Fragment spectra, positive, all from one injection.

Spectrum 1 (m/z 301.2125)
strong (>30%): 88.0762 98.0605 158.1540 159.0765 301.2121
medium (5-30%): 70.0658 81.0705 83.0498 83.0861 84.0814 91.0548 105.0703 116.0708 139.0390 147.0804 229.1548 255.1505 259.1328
Candidate ion formulas, none certain: C15H29N2O4+ 0.36. By mass alone: 159.0765 C6H11N2O3+, 158.1540 C9H20NO+, 116.0708 C5H10NO2+, 105.0703 C8H9+, 98.0605 C5H8NO+, 91.0548 C7H7+, 88.0762 C4H10NO+, 84.0814 C5H10N+, 83.0861 C6H11+, 83.0498 C5H7O+. tR 10.7 min.

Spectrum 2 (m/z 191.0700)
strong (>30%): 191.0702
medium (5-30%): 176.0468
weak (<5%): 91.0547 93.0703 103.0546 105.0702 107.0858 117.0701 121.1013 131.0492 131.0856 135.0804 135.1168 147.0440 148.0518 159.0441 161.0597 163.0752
Ion C11H11O3+, likely [M+H]+ of C11H10O3; structure open. Estimated probability 0.75. tR 10.7 min.
Fragment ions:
  m/z 191.0702 precursor
  m/z 176.0468 C10H8O3+•
  m/z 163.0752 C10H11O2+ loss of CO
  m/z 161.0597 C10H9O2+ loss of CH2O
  m/z 159.0441 C10H7O2+ loss of CH4O
  m/z 148.0518 C9H8O2+•
  m/z 147.0440 C9H7O2+ loss of C2H4O
  m/z 135.0804 C9H11O+ loss of C2O2
  m/z 131.0492 C9H7O+ loss of C2H4O2
  m/z 117.0701 C9H9+ loss of C2H2O3
  m/z 107.0858 C8H11+ loss of C3O3
  m/z 105.0702 C8H9+ loss of C3H2O3
  m/z 103.0546 C8H7+ loss of C3H4O3
  m/z 93.0703 C7H9+ loss of C4H2O3
  m/z 91.0547 C7H7+ loss of C4H4O3

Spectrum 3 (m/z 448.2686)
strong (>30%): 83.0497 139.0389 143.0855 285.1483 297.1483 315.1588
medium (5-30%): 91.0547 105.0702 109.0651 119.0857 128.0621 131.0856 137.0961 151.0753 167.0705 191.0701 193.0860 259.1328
Candidate ion formulas, none certain: C25H38NO6+ 0.56. Assuming C25H38NO6+: assigned ions: 315.1588 C19H23O4+, 285.1483 C18H21O3+, 259.1328 C16H19O3+, 193.0860 C11H13O3+, 191.0701 C11H11O3+, 167.0705 C9H11O3+, 151.0753 C9H11O2+, 143.0855 C11H11+, 139.0389 C7H7O3+, 137.0961 C9H13O+, 131.0856 C10H11+, 119.0857 C9H11+, 109.0651 C7H9O+, 105.0702 C8H9+, 91.0547 C7H7+, 83.0497 C5H7O+. tR 10.7 min.

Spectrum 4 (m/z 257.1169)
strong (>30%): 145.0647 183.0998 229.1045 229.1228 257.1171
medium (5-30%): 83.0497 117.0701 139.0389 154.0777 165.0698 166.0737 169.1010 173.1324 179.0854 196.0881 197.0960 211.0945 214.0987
Best ion formula, uncertain: C16H17O3+. Estimated probability 0.61. tR 10.7 min.
Fragment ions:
  m/z 257.1171 precursor
  m/z 229.1228 C15H17O2+ loss of CO
  m/z 214.0987 C14H14O2+•
  m/z 197.0960 C14H13O+ loss of C2H4O2
  m/z 196.0881 C14H12O+•
  m/z 179.0854 C14H11+ loss of C2H6O3
  m/z 173.1324 C13H17+ loss of C3O3
  m/z 169.1010 C13H13+ loss of C3H4O3
  m/z 165.0698 C13H9+ loss of C3H8O3
  m/z 154.0777 C12H10+•
  m/z 145.0647 C10H9O+ loss of C6H8O2
  m/z 139.0389 C7H7O3+ loss of C9H10
  m/z 117.0701 C9H9+ loss of C7H8O3
  m/z 83.0497 C5H7O+ loss of C11H10O2

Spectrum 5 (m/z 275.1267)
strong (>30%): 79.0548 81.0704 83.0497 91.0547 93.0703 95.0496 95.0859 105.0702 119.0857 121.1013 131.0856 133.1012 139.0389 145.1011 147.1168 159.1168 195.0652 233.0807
Mass differences fit C3H6 to 233.0807. By mass alone: 159.1168 C12H15+, 147.1168 C11H15+, 145.1011 C11H13+, 139.0389 C7H7O3+, 133.1012 C10H13+, 131.0856 C10H11+, 121.1013 C9H13+, 119.0857 C9H11+, 105.0702 C8H9+, 95.0859 C7H11+, 95.0496 C6H7O+, 93.0703 C7H9+, 91.0547 C7H7+, 83.0497 C5H7O+, 81.0704 C6H9+, 79.0548 C6H7+. tR 10.7 min.

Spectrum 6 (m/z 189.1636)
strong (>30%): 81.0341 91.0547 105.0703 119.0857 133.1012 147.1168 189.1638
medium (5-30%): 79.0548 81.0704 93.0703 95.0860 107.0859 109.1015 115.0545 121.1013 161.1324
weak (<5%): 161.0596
Ion formula C14H21+; adduct and structure open. May be an in-source fragment. Estimated probability 1.00. tR 10.8 min.
Fragment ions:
  m/z 189.1638 precursor
  m/z 161.1324 C12H17+ loss of C2H4
  m/z 147.1168 C11H15+ loss of C3H6
  m/z 133.1012 C10H13+ loss of C4H8
  m/z 121.1013 C9H13+ loss of C5H8
  m/z 119.0857 C9H11+ loss of C5H10
  m/z 109.1015 C8H13+ loss of C6H8
  m/z 107.0859 C8H11+ loss of C6H10
  m/z 105.0703 C8H9+ loss of C6H12
  m/z 95.0860 C7H11+ loss of C7H10
  m/z 93.0703 C7H9+ loss of C7H12
  m/z 91.0547 C7H7+ loss of C7H14
  m/z 81.0704 C6H9+ loss of C8H12
  m/z 79.0548 C6H7+ loss of C8H14

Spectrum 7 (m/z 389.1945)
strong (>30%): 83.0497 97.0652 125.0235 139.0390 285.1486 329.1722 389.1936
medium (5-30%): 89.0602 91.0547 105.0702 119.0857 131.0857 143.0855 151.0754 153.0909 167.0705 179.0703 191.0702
By mass alone: 167.0705 C9H11O3+, 143.0855 C11H11+, 139.0390 C7H7O3+, 131.0857 C10H11+, 125.0235 C6H5O3+, 119.0857 C9H11+, 105.0702 C8H9+, 97.0652 C6H9O+, 91.0547 C7H7+, 89.0602 C4H9O2+, 83.0497 C5H7O+. tR 10.8 min.

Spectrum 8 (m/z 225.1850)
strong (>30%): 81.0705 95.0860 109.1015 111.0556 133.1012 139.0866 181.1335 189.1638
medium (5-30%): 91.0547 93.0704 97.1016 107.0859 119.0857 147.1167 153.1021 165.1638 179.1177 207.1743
Ion formula C14H25O2+; adduct and structure open. Estimated probability 1.00. tR 10.8 min.
Fragment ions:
  m/z 207.1743 C14H23O+ loss of H2O
  m/z 189.1638 C14H21+ loss of 2 H2O
  m/z 165.1638 C12H21+ loss of C2H4O2
  m/z 147.1167 C11H15+ loss of C3H10O2
  m/z 119.0857 C9H11+ loss of C5H14O2
  m/z 109.1015 C8H13+ loss of C6H12O2
  m/z 107.0859 C8H11+ loss of C6H14O2
  m/z 97.1016 C7H13+ loss of C7H12O2
  m/z 95.0860 C7H11+ loss of C7H14O2
  m/z 93.0704 C7H9+ loss of C7H16O2
  m/z 91.0547 C7H7+ loss of C7H18O2
  m/z 81.0705 C6H9+ loss of C8H16O2

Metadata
Study organism: Streptomyces
MS platform: Q Exactive
Genotype: wild type
Extract: methanol
Project: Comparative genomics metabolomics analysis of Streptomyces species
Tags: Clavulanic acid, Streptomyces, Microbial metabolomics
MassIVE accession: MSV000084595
